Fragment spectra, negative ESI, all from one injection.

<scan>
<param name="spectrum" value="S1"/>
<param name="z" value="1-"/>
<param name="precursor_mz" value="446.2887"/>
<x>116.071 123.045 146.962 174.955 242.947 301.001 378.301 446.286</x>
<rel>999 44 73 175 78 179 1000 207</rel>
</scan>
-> Tentative composition C24H41NNaO5-. Another ion of the same compound would help confirm this. Elutes at 575 s. CE 40.

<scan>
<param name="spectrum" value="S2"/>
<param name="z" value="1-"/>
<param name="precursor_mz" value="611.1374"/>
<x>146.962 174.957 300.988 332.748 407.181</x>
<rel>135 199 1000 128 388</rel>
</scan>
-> Ranked ion formulas (unconfirmed): C17H33N4O16P2- (87% of fragment height). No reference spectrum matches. Elutes at 570 s. CE 40.

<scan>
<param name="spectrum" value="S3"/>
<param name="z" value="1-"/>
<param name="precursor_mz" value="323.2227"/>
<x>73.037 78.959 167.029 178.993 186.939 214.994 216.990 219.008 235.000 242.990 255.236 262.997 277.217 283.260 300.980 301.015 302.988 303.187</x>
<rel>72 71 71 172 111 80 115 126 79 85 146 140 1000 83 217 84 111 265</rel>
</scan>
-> Tentative composition C19H31O4-. This scan alone may not settle the call. Elutes at 569 s. CE 40.

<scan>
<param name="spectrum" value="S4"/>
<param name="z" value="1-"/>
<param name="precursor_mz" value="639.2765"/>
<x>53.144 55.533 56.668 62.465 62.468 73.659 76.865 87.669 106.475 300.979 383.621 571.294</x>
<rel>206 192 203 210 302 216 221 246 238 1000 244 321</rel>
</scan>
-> Tentative composition C26H49NaO14P-. Another ion of the same compound would help confirm this. Some main peaks are unassigned, so the spectrum may be mixed. Elutes at 566 s. CE 40.

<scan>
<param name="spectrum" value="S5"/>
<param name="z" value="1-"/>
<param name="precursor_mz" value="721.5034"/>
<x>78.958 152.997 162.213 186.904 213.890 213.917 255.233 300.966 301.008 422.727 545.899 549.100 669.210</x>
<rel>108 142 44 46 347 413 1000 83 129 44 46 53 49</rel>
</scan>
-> Ion formula C38H74O10P-; adduct and structure open. This scan alone may not settle the call. Elutes at 563 s. CE 40.

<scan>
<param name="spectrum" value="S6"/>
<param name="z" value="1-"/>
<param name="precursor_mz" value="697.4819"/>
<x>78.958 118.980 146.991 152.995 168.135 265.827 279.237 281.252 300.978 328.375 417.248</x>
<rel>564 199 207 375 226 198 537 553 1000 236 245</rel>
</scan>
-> Ion formula C39H70O8P-; adduct and structure open. Some main peaks are unassigned, so the spectrum may be mixed. Elutes at 566 s. CE 40.

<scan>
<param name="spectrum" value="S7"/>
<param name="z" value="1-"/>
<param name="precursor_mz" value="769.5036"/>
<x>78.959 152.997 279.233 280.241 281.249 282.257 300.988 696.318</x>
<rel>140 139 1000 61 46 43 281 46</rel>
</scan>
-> Tentative composition C42H74O10P-. This scan alone may not settle the call. Elutes at 563 s. CE 40.

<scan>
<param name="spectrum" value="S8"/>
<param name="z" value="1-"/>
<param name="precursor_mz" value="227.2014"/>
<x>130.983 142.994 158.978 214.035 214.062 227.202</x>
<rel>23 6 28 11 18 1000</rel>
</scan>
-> Tentative composition C14H27O2-. Elutes at 568 s. CE 40.

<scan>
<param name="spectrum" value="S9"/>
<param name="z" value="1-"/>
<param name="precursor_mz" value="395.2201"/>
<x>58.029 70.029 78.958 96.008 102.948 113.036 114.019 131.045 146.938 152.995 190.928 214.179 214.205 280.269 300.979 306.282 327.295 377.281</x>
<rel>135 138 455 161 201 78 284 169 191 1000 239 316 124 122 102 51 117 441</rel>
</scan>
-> Likely the lipid LPA 15:0 (C18H37O7P, [M-H]-). The spectrum may be mixed. Elutes at 557 s. CE 40.

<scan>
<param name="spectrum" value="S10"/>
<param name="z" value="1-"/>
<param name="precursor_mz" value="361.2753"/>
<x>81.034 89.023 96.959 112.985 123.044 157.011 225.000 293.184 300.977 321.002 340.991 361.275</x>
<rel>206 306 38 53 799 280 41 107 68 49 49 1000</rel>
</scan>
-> No confident formula. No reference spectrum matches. Elutes at 580 s. CE 40.

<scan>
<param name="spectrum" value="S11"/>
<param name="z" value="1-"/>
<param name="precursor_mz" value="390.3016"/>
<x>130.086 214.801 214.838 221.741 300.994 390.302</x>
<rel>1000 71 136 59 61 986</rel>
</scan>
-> Ranked ion formulas (unconfirmed): C24H40NO3- (32% of fragment height). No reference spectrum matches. Elutes at 560 s. CE 40.

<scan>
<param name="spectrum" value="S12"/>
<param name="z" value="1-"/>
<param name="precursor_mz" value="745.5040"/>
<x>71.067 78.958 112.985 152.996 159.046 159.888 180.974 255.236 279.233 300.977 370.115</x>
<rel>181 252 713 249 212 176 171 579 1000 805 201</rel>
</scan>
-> Ion formula C40H74O10P-; adduct and structure open. The spectrum may be mixed. Elutes at 581 s. CE 40.

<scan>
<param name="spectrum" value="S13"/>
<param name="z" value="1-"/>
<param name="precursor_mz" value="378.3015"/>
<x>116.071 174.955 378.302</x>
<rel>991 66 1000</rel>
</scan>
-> Ranked ion formulas (unconfirmed): C23H40NO3- (55% of fragment height). Top candidate: [M-H]- of C23H41NO3. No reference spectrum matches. Elutes at 575 s. CE 40.

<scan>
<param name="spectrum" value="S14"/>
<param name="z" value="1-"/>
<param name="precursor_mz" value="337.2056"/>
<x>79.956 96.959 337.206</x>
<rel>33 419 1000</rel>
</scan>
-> Ranked ion formulas (unconfirmed): C16H33O5S- (48% of fragment height). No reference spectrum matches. Elutes at 577 s. CE 40.

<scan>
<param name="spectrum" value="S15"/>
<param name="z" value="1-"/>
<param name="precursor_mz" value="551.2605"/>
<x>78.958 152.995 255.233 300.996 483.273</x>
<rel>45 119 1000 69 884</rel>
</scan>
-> Tentative composition C23H45NaO11P-. Another ion of the same compound would help confirm this. Elutes at 573 s. CE 40.

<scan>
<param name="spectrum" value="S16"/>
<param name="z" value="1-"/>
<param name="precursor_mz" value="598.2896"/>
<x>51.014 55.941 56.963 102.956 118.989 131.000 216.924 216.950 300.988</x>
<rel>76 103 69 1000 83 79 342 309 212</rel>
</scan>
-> Tentative composition C25H51ClNNaO9P-. Another ion of the same compound would help confirm this. Elutes at 577 s. CE 40.

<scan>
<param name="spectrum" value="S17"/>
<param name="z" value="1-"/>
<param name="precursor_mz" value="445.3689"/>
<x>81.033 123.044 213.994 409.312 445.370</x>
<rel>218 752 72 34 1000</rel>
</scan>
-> Ranked ion formulas (unconfirmed): C29H49O3- (38% of fragment height). Top candidate: [M-H]- of C29H50O3. Assuming C29H49O3-: fragments: 123.044 C7H7O2-, 81.033 C5H5O-. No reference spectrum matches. Elutes at 569 s. CE 40.

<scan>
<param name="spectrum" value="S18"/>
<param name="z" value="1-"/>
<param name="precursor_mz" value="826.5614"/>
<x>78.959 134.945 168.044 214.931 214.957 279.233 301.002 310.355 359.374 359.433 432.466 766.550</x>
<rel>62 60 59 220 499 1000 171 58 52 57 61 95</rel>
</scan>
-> Ion formula C45H81NO10P-; adduct and structure open. Elutes at 572 s. CE 40.

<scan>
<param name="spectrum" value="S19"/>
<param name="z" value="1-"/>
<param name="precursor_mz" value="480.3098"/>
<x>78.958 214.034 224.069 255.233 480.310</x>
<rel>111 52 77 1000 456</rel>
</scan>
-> Ion formula C23H47NO7P-; adduct and structure open. Elutes at 578 s. CE 40.

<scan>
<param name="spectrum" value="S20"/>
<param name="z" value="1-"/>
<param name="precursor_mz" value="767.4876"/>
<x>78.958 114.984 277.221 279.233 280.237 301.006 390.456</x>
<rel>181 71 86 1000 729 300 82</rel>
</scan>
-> Ion formula C42H72O10P-; adduct and structure open. The spectrum may be mixed. Elutes at 579 s. CE 40.

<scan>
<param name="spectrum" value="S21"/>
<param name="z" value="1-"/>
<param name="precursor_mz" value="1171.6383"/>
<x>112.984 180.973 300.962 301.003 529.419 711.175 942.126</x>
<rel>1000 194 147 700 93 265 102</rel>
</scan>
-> Tentative composition C61H96NaO20-. Another ion of the same compound would help confirm this. Elutes at 574 s. CE 40.
Annotated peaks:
- 112.984: C2H2NaO4-
- 301.003: C7H9O13-
- 711.175: C31H35O19-

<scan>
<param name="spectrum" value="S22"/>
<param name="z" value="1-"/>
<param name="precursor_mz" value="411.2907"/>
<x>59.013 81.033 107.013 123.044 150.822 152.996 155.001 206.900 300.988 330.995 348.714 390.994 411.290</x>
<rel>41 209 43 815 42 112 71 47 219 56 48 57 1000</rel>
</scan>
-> Likely formula C27H40O3 ([M-H]-, ion C27H39O3-). Elutes at 578 s. CE 40.
Annotated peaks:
- 59.013: C2H3O2-
- 81.033: C5H5O-
- 123.044: C7H7O2-
- 411.290: C27H39O3- precursor

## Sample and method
Sample origin: Triticum aestivum
Acquired on: Thermo Q Exactive HF-X Orbitrap
Material: grain
Extract: 80% methanol
Method: negative polarity, C18
Strain: Zhoumai 22
Sample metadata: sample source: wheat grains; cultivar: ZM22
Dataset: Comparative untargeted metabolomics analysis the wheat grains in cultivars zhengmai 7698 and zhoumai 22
